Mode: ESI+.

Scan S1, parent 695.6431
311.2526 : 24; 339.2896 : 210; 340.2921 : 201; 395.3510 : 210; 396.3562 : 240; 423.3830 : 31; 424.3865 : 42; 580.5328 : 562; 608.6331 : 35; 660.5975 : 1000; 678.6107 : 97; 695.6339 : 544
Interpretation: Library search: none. Ranked ion formulas (unconfirmed): C44H88O3P+ 0.10. Eluted at 541 s.

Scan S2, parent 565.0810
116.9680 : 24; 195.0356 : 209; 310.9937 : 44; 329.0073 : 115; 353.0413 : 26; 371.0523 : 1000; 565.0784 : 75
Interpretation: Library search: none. Ranked ion formulas (unconfirmed): C16H27N2O16P2+ 0.28; C27H22N2O8PS+ 0.09. Eluted at 535 s.

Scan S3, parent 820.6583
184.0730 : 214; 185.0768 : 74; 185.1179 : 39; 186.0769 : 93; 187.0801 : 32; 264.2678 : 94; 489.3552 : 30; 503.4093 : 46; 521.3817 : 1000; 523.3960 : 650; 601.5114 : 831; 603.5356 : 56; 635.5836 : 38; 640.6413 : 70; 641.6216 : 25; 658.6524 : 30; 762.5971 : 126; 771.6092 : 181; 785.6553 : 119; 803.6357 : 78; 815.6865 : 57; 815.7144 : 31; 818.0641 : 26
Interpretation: Likely formula C49H86O8 ([M+NH4]+, ion C49H90NO8+). (p = 0.82). Eluted at 508 s.
Annotated peaks: m/z 184.0730 C9H12O4+•; m/z 186.0769 C8H12NO4+; m/z 264.2678 C18H34N+; m/z 503.4093 C32H55O4+; m/z 521.3817 C31H53O6+; m/z 523.3960 C31H55O6+; m/z 603.5356 C39H71O4+; m/z 640.6413 C44H82NO+; m/z 762.5971 C46H82O8+•; m/z 771.6092 C48H83O7+ (CH7NO lost); m/z 785.6553 C49H87NO6+•; m/z 803.6357 C49H87O8+ (NH3 lost)

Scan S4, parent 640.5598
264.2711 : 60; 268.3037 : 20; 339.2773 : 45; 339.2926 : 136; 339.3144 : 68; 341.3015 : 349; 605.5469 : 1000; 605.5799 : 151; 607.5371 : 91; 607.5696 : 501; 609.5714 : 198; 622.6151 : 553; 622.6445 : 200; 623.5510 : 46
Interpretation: Reads as inorganic or metal-containing ion. This scan alone may not settle the call. (p = 0.78). Eluted at 536 s.

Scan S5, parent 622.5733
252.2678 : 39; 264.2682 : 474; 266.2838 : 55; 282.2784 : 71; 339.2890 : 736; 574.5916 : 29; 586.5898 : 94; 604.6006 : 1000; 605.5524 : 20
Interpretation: The ion is C39H76NO4+. (p = 0.98). Eluted at 513 s.
Annotated peaks: m/z 264.2682 C18H34N+; m/z 266.2838 C18H36N+; m/z 282.2784 C18H36NO+; m/z 339.2890 C21H39O3+

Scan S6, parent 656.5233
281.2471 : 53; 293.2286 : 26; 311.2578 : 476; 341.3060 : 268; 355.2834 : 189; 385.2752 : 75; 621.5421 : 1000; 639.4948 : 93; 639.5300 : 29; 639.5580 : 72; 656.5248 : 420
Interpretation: Best ion formula, uncertain: C41H70NO5+. Eluted at 423 s.

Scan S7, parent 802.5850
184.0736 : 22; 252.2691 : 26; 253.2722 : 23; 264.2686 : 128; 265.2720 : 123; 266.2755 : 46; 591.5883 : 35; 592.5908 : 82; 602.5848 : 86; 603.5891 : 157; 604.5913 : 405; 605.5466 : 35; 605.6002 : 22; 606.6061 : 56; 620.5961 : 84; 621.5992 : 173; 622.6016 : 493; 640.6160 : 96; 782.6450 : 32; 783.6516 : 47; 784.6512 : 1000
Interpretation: Best ion formula, uncertain: C40H84NO14+. The call may need more than this one scan. Eluted at 465 s.

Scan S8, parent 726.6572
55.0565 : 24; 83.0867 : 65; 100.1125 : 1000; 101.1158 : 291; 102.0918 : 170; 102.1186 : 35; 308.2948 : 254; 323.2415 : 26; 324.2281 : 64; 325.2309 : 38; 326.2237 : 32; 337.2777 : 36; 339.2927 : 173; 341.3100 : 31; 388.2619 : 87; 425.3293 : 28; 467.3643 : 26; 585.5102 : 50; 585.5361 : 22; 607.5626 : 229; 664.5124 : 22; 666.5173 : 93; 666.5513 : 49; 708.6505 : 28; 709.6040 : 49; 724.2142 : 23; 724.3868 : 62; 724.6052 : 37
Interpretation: Best ion formula, uncertain: C44H88NO6+. (p = 0.80). Eluted at 537 s.
Annotated peaks: m/z 100.1125 C6H14N+; m/z 102.0918 C5H12NO+; m/z 308.2948 C20H38NO+; m/z 339.2927 C24H37N+•; m/z 585.5102 C35H69O6+; m/z 607.5626 C39H75O4+

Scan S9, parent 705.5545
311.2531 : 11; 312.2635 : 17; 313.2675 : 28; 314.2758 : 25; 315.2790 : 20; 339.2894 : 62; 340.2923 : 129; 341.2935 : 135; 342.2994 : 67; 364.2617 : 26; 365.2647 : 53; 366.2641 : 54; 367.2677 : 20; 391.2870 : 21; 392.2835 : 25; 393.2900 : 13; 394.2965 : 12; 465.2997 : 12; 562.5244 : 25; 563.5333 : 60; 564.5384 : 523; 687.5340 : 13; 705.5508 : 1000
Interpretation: Likely formula C38H77N2O7P ([M+H]+, ion C38H78N2O7P+). (p = 0.72). Eluted at 438 s.
Annotated peaks: m/z 339.2894 C21H39O3+; m/z 341.2935 C23H37N2+; m/z 366.2641 C21H36NO4+; m/z 705.5508 C38H78N2O7P+ precursor

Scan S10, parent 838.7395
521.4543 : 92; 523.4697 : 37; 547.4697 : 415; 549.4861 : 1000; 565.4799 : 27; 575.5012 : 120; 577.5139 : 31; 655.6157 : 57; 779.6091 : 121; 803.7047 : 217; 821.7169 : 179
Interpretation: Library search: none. No confident formula. Losses from the precursor: NH3 to 821.7169, H2O + NH3 to 803.7047. Eluted at 544 s.

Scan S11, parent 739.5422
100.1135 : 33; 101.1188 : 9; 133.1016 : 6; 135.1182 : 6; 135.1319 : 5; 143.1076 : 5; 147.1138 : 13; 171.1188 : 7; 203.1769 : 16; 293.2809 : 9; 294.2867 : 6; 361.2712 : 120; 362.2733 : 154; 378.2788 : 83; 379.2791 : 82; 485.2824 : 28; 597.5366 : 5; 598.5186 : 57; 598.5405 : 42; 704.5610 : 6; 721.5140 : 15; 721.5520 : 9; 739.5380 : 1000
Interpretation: Best ion formula, uncertain: C42H77NO7P+. Eluted at 428 s.

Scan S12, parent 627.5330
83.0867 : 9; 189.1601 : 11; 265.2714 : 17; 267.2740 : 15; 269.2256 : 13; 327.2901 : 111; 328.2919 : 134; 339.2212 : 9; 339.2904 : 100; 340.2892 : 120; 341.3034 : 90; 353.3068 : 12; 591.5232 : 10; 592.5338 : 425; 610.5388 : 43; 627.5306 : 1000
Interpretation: The ion is C41H71O4+. This ion alone may not settle the call. Eluted at 492 s.

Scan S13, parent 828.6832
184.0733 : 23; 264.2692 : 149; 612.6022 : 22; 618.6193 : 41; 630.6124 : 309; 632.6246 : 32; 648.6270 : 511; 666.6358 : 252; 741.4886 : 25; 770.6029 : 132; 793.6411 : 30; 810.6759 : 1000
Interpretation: The ion is C48H94NO9+. (p = 1.00). Eluted at 429 s.
Annotated peaks: m/z 264.2692 C18H34N+; m/z 618.6193 C41H80NO2+; m/z 630.6124 C46H78+•; m/z 648.6270 C42H82NO3+; m/z 666.6358 C42H84NO4+

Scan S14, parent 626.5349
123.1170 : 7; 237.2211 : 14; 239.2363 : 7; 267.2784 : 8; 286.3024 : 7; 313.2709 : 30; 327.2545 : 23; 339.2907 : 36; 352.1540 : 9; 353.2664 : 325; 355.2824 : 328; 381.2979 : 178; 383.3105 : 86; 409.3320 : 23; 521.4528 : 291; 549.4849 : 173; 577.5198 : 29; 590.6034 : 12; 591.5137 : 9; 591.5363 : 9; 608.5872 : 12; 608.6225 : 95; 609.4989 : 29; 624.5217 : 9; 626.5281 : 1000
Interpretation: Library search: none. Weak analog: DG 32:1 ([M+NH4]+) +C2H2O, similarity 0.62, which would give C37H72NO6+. Ranked ion formulas (unconfirmed): C37H72NO6+ 0.55. If C37H72NO6+: fragments: 549.4849 C35H65O4+, 521.4528 C33H61O4+, 409.3320 C25H45O4+, 381.2979 C23H41O4+, 355.2824 C21H39O4+, 353.2664 C21H37O4+, 339.2907 C21H39O3+, 327.2545 C19H35O4+, 237.2211 C16H29O+. Eluted at 482 s.

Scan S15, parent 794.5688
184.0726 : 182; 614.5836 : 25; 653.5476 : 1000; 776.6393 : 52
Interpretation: Best ion formula, uncertain: C45H81NO8P+. Eluted at 442 s.

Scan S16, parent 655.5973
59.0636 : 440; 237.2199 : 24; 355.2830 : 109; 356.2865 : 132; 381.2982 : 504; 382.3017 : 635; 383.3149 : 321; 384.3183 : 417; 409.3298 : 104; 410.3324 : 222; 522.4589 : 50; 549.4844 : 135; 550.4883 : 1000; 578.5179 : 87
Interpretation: The ion is C42H80NaO3+. This ion alone may not settle the call. Much of the strong signal is not assigned to this ion. Eluted at 507 s.

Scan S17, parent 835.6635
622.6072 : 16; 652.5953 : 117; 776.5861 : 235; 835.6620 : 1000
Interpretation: The ion is C47H93N2NaO6P+. This scan alone may not settle the call. Eluted at 476 s.

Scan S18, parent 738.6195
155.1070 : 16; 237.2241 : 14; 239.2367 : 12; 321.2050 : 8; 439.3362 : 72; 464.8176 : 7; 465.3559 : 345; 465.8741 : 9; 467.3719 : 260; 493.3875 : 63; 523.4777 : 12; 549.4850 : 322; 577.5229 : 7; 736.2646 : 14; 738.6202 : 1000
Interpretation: Best ion formula, uncertain: C44H84NO7+. Eluted at 485 s.
Annotated peaks: m/z 155.1070 C9H15O2+; m/z 465.3559 C28H49O5+; m/z 467.3719 C28H51O5+; m/z 493.3875 C30H53O5+; m/z 549.4850 C35H65O4+; m/z 738.6202 C44H84NO7+ precursor

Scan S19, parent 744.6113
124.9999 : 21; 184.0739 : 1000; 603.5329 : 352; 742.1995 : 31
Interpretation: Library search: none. Ranked ion formulas (unconfirmed): C46H82NO6+ 0.41. Eluted at 436 s.

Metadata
Organism: Mus musculus
Study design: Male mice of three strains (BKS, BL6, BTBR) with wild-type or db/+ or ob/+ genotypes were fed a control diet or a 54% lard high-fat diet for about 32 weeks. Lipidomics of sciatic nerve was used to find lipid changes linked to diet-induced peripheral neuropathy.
This injection: method: QTOF positive mode; material: sciatic nerve; treatment: control diet; strain: BL6 (C57BL/6J); genotype: db/+ heterozygote; time: 36 weeks of age
Study: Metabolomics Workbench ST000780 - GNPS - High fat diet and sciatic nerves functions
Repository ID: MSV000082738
